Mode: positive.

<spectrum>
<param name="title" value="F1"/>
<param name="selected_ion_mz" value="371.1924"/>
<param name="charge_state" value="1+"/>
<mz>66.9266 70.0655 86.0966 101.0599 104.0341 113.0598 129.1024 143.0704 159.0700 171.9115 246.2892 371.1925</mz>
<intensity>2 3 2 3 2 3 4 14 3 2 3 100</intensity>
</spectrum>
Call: By mass alone: 143.0704 C7H11O3+, 129.1024 C6H13N2O+, 113.0598 C6H9O2+, 104.0341 C3H6NO3+, 101.0599 C5H9O2+, 86.0966 C5H12N+, 70.0655 C4H8N+. Often a marker: 86.0966 (leucine or isoleucine immonium), 70.0655 (proline immonium); isomers are possible. Tentative formulas, best first: C16H27N4O6+ 0.40. Observed at 91 s.

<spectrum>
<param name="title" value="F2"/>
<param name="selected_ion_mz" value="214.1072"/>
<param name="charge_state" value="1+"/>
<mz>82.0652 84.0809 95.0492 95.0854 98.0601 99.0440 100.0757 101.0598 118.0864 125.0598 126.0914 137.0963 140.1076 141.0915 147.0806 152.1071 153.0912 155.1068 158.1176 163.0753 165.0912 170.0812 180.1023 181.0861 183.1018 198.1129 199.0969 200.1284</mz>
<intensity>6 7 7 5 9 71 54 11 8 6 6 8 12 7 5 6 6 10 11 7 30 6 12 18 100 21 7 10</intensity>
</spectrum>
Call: Ion formula probably C10H16NO4+. Observed at 91 s.

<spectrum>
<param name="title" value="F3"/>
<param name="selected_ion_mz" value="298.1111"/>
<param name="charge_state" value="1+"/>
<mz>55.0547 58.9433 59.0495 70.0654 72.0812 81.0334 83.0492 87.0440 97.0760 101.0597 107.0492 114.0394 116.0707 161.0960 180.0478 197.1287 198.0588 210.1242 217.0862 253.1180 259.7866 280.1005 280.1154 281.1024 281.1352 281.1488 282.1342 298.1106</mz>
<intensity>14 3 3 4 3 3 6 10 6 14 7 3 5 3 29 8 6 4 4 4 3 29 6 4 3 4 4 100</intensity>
<label>"C4H7+" "" "C3H7O+" "C4H8N+" "C4H10N+" "C5H5O+" "C5H7O+" "C4H7O2+" "" "C5H9O2+" "C7H7O+" "" "C5H10NO2+" "C11H13O+" "C9H10NOS+" "" "C9H12NO2S+" "C12H18O3+•" "C13H13O3+" "" "" "C14H18NO3S+" "" "" "" "" "" "C14H20NO4S+ precursor"</label>
</spectrum>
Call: Ion formula probably C14H20NO4S+. Confidence 0.76. Observed at 93 s.

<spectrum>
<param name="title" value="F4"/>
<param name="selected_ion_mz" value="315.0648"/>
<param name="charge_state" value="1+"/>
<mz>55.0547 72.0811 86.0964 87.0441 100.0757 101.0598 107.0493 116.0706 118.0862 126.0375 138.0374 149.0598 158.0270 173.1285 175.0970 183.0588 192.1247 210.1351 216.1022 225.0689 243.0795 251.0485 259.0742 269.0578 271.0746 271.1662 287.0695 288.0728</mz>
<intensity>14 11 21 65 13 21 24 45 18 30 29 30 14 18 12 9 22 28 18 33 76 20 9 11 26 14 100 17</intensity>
<label>"C4H7+" "C4H10N+" "" "C4H7O2+" "C5H10NO+" "C5H9O2+" "C7H7O+" "C5H10NO2+" "" "C6H8NS+" "C7H8NS+" "C9H9O2+" "C6H8NO2S+" "" "" "C8H11N2OS+" "" "" "" "C10H13N2O2S+" "C10H15N2O3S+" "C11H11N2O3S+" "C10H15N2O4S+" "" "C11H15N2O4S+" "" "C11H15N2O5S+" ""</label>
</spectrum>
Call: Ion C12H15N2O6S+, likely [M+H]+ of C12H14N2O6S; structure open. Confidence 0.77. Observed at 94 s.

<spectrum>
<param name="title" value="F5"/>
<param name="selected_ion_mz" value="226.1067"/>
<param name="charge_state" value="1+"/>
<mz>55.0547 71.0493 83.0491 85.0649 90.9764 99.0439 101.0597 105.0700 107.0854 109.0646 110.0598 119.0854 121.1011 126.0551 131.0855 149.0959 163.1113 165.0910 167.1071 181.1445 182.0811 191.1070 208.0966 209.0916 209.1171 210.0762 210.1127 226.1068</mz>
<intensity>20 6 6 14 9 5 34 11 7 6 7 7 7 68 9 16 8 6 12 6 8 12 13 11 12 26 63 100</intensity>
<label>"C4H7+" "C4H7O+" "C5H7O+" "C5H9O+" "" "C5H7O2+" "C5H9O2+" "C8H9+" "C8H11+" "C7H9O+" "C6H8NO+" "C9H11+" "C9H13+" "C6H8NO2+" "C10H11+" "C10H13O+" "" "C10H13O2+" "C10H15O2+" "" "C9H12NO3+" "" "C11H14NO3+" "" "" "C10H12NO4+" "" "C11H16NO4+ precursor"</label>
</spectrum>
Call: Ion C11H16NO4+, likely [M+H]+ of C11H15NO4; structure open. Confidence 0.73. Observed at 97 s.

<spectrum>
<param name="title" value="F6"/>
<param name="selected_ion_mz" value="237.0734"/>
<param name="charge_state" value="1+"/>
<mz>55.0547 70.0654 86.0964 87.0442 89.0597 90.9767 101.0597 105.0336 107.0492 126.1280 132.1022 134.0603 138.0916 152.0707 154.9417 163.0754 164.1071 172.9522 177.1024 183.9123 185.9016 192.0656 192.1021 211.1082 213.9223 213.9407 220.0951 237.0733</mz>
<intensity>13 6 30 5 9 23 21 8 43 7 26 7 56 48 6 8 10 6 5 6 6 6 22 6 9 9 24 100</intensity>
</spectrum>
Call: By mass alone: 132.1022 C6H14NO2+, 107.0492 C7H7O+, 101.0597 C5H9O2+, 89.0597 C4H9O2+, 87.0442 C4H7O2+, 86.0964 C5H12N+, 70.0654 C4H8N+, 55.0547 C4H7+. Often a marker: 89.0597 (polyethylene glycol unit), 86.0964 (leucine or isoleucine immonium); isomers are possible. Observed at 97 s.

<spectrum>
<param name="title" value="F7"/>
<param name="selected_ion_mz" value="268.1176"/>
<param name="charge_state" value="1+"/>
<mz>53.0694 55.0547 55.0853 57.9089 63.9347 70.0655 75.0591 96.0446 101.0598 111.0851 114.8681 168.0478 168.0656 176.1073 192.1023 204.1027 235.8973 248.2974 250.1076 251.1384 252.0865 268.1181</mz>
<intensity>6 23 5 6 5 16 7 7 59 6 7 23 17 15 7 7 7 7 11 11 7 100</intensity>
<label>"" "C4H7+" "" "" "" "C4H8N+" "" "C5H6NO+" "C5H9O2+" "" "" "" "C8H10NO3+" "C11H14NO+" "C11H14NO2+" "C12H14NO2+" "" "" "C13H16NO4+" "" "C12H14NO5+" "C13H18NO5+ precursor"</label>
</spectrum>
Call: Ion formula probably C13H18NO5+. Confidence 0.79. Observed at 98 s.

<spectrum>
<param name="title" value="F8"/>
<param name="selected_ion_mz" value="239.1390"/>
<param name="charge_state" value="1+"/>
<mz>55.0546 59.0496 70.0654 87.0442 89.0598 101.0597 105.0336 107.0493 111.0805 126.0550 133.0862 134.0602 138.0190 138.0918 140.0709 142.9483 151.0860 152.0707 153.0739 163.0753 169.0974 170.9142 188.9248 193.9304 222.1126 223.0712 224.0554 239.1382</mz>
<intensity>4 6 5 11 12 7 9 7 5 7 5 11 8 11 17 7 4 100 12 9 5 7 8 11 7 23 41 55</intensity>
<label>"C4H7+" "C3H7O+" "C4H8N+" "C4H7O2+" "" "C5H9O2+" "C7H5O+" "C7H7O+" "C7H11O+" "C6H8NO2+" "" "C8H8NO+" "C6H4NO3+" "C8H12NO+" "C7H10NO2+" "" "C8H11N2O+" "C8H10NO2+" "" "C10H11O2+" "C8H13N2O2+" "" "" "" "C12H16NO3+" "" "" "C12H19N2O3+ precursor"</label>
</spectrum>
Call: Ion formula probably C12H19N2O3+. Confidence 0.67. Observed at 98 s.

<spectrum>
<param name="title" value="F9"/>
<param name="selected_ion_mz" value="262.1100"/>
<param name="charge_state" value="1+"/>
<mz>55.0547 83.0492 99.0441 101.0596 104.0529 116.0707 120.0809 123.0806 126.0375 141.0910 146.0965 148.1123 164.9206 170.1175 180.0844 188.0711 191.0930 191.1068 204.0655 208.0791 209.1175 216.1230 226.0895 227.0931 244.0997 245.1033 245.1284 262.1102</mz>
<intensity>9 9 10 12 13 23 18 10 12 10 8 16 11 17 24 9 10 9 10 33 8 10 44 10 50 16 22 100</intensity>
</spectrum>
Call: Losses from the precursor: H2O to 244.0997, 2 H2O to 226.0895, 3 H2O to 208.0791. Tentative formulas, best first: C11H20NO4S+ 0.70. If right, neutral C11H19NO4S, [M+H]+. If C11H20NO4S+: peaks explained: 244.0997 C11H18NO3S+, 226.0895 C11H16NO2S+, 216.1230 C10H18NO4+, 208.0791 C11H14NOS+, 180.0844 C10H14NS+, 170.1175 C9H16NO2+, 148.1123 C10H14N+, 146.0965 C10H12N+, 141.0910 C8H13O2+, 126.0375 C6H8NS+, 123.0806 C8H11O+, 120.0809 C8H10N+, 116.0707 C5H10NO2+, 104.0529 C4H10NS+, 101.0596 C5H9O2+, 99.0441 C5H7O2+, 83.0492 C5H7O+, 55.0547 C4H7+. Observed at 115 s.

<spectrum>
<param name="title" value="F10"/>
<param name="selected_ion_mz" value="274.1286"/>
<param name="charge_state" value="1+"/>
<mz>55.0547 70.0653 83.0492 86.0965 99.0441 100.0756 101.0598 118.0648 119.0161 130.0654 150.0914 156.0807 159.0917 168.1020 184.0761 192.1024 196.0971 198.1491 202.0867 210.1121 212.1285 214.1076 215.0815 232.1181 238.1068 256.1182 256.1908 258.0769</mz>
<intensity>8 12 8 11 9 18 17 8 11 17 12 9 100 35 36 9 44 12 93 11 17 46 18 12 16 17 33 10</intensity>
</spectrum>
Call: Losses from the precursor: H2O to 256.1182, 2 H2O to 238.1068, C2H2O to 232.1181, C2H4O2 to 214.1076. By mass alone: 159.0917 C10H11N2+, 150.0914 C9H12NO+, 101.0598 C5H9O2+, 100.0756 C5H10NO+, 99.0441 C5H7O2+, 86.0965 C5H12N+, 83.0492 C5H7O+, 70.0653 C4H8N+, 55.0547 C4H7+. Often a marker: 159.0917 (tryptophan immonium); isomers are possible. Observed at 117 s.

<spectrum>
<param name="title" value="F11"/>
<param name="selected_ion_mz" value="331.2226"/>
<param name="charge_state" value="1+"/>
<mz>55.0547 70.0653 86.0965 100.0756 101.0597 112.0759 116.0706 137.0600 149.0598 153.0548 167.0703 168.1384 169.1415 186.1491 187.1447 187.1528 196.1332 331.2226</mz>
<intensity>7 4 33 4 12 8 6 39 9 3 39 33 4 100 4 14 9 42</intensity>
<label>"C4H7+" "" "C5H12N+" "C5H10NO+" "C5H9O2+" "C6H10NO+" "C5H10NO2+" "C8H9O2+" "C9H9O2+" "" "C9H11O3+" "C10H18NO+" "" "C10H20NO2+" "C9H19N2O2+" "" "C11H18NO2+" "C16H31N2O5+ precursor"</label>
</spectrum>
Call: Ion C16H31N2O5+, likely [M+H]+ of C16H30N2O5; structure open. Confidence 0.87. Observed at 118 s.

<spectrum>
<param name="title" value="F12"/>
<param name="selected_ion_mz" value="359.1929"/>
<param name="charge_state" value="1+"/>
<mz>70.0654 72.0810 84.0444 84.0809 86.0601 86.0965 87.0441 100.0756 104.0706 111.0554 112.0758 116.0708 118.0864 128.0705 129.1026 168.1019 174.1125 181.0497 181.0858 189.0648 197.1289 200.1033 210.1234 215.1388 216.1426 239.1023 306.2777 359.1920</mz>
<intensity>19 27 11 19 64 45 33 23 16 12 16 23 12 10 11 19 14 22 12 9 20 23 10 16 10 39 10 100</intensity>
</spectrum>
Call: By mass alone: 174.1125 C8H16NO3+, 129.1026 C6H13N2O+, 128.0705 C6H10NO2+, 118.0864 C5H12NO2+, 116.0708 C5H10NO2+, 112.0758 C6H10NO+, 111.0554 C5H7N2O+, 104.0706 C4H10NO2+, 100.0756 C5H10NO+, 87.0441 C4H7O2+, 86.0965 C5H12N+, 86.0601 C4H8NO+, 84.0809 C5H10N+, 84.0444 C4H6NO+, 72.0810 C4H10N+, 70.0654 C4H8N+. Often a marker: 86.0965 (leucine or isoleucine immonium), 84.0809 (lysine or pipecolate immonium), 84.0444 (glutamate or glutamine fragment); isomers are possible. Tentative formulas, best first: C15H27N4O6+ 0.25. Observed at 119 s.

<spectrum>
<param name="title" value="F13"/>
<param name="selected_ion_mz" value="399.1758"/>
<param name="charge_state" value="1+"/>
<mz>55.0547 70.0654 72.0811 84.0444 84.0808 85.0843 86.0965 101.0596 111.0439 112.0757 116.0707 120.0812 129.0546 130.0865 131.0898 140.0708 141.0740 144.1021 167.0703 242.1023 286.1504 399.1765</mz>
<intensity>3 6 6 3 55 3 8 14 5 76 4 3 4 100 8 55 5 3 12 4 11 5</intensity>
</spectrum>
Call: Tentative formulas, best first: C18H27N2O8+ 0.51. If C18H27N2O8+: main product ions: 242.1023 C11H16NO5+, 167.0703 C9H11O3+, 140.0708 C7H10NO2+, 130.0865 C6H12NO2+, 129.0546 C6H9O3+, 112.0757 C6H10NO+, 111.0439 C6H7O2+, 101.0596 C5H9O2+, 86.0965 C5H12N+, 84.0808 C5H10N+, 72.0811 C4H10N+, 70.0654 C4H8N+. Observed at 120 s.

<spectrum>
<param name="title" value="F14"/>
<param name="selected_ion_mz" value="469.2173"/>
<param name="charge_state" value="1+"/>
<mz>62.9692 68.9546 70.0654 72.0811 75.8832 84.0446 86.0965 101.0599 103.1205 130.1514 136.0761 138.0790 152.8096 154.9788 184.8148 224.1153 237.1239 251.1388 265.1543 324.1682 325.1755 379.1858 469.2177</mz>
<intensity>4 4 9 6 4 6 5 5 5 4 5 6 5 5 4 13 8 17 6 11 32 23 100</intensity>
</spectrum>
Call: By mass alone: 136.0761 C8H10NO+, 101.0599 C5H9O2+, 86.0965 C5H12N+, 84.0446 C4H6NO+, 72.0811 C4H10N+, 70.0654 C4H8N+. Often a marker: 136.0761 (tyrosine immonium), 86.0965 (leucine or isoleucine immonium), 84.0446 (glutamate or glutamine fragment); isomers are possible. Tentative formulas, best first: C22H33N2O9+ 0.16. Observed at 123 s.

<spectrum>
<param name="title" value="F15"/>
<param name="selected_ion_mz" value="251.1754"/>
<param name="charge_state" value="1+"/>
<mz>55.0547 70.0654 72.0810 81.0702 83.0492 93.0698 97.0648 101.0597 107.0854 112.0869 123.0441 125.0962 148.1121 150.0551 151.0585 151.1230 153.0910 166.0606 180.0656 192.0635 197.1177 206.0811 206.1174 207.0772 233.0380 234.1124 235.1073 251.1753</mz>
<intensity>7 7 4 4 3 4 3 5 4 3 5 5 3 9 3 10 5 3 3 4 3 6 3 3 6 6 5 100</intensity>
<label>"C4H7+" "C4H8N+" "C4H10N+" "C6H9+" "C5H7O+" "C7H9+" "C6H9O+" "C5H9O2+" "C8H11+" "" "C7H7O2+" "C8H13O+" "C10H14N+" "C8H8NO2+" "" "C9H15N2+" "C9H13O2+" "" "" "" "" "" "C12H16NO2+" "" "" "" "" "C14H23N2O2+ precursor"</label>
</spectrum>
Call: Ion formula probably C14H23N2O2+. Confidence 0.68. Observed at 124 s.

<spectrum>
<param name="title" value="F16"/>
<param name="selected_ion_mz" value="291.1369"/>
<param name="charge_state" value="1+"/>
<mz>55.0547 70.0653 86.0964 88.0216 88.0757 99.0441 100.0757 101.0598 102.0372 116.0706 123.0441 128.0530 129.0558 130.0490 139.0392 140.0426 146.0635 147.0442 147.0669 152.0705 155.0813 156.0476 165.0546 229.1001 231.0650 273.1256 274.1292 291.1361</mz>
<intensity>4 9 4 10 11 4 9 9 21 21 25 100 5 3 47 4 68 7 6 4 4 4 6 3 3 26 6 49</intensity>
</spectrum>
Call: Losses from the precursor: H2O to 273.1256. Tentative formulas, best first: C12H23N2O4S+ 0.86. If right, neutral C12H22N2O4S, [M+H]+. If C12H23N2O4S+: peaks explained: 165.0546 C9H9O3+, 156.0476 C7H10NOS+, 147.0442 C9H7O2+, 146.0635 C6H12NOS+, 139.0392 C7H7O3+, 128.0530 C6H10NS+, 123.0441 C7H7O2+, 116.0706 C5H10NO2+, 102.0372 C4H8NS+, 101.0598 C5H9O2+, 100.0757 C5H10NO+, 99.0441 C5H7O2+, 88.0757 C4H10NO+, 88.0216 C3H6NS+, 70.0653 C4H8N+. Observed at 124 s.

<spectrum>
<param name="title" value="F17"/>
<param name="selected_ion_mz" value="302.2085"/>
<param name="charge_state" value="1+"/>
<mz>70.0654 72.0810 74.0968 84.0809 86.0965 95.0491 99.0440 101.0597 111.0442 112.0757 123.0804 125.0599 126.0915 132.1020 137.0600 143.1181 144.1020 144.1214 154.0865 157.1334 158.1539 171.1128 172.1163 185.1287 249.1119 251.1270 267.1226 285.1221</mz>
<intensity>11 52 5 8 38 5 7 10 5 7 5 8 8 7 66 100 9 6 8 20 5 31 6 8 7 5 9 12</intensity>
<label>"C4H8N+" "C4H10N+" "C4H12N+" "C5H10N+" "C5H12N+" "C6H7O+" "C5H7O2+" "C5H9O2+" "C6H7O2+" "C6H10NO+" "C8H11O+" "C7H9O2+" "C7H12NO+" "C6H14NO2+" "C8H9O2+" "C7H15N2O+" "C7H14NO2+" "" "C8H12NO2+" "C8H17N2O+" "C9H20NO+" "C8H15N2O2+" "" "C9H17N2O2+" "" "" "" ""</label>
</spectrum>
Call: Ion C14H28N3O4+, likely [M+H]+ of C14H27N3O4; structure open. Confidence 0.89. Observed at 129 s.
Possible structures for C14H27N3O4 [M+H]+ (probability): Ala-Val-Leu, CC(C)CC(NC(=O)C(NC(=O)C(C)N)C(C)C)C(=O)O, p=0.18; Ala-Val-Ile, CCC(C)C(NC(=O)C(NC(=O)C(C)N)C(C)C)C(=O)O, p=0.09; something else, p=0.73

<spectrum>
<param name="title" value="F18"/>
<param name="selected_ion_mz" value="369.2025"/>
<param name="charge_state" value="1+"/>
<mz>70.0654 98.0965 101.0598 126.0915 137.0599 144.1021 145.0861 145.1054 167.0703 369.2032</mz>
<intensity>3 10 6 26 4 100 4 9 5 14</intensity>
<label>"" "C6H12N+" "C5H9O2+" "C7H12NO+" "" "C7H14NO2+" "" "" "C9H11O3+" "C18H29N2O6+ precursor"</label>
</spectrum>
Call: Ion formula probably C18H29N2O6+. This scan alone may not settle the call. Confidence 0.66. Observed at 129 s.

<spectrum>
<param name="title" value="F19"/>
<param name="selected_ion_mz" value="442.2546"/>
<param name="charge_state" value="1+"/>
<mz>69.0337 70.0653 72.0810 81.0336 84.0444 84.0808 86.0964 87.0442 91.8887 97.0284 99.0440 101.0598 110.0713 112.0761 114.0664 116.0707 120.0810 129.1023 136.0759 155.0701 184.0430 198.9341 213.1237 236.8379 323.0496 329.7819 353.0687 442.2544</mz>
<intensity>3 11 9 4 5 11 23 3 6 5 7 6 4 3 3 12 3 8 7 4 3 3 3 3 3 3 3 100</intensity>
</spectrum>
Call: Tentative formulas, best first: C21H36N3O7+ 0.56. If right, neutral C21H35N3O7, [M+H]+. If C21H36N3O7+: peaks explained: 213.1237 C10H17N2O3+, 155.0701 C8H11O3+, 136.0759 C8H10NO+, 129.1023 C6H13N2O+, 120.0810 C8H10N+, 116.0707 C5H10NO2+, 114.0664 C4H8N3O+, 112.0761 C6H10NO+, 110.0713 C5H8N3+, 101.0598 C5H9O2+, 99.0440 C5H7O2+, 97.0284 C5H5O2+, 87.0442 C4H7O2+, 86.0964 C5H12N+, 84.0808 C5H10N+, 84.0444 C4H6NO+, 81.0336 C5H5O+, 72.0810 C4H10N+, 70.0653 C4H8N+, 69.0337 C4H5O+. Observed at 131 s.
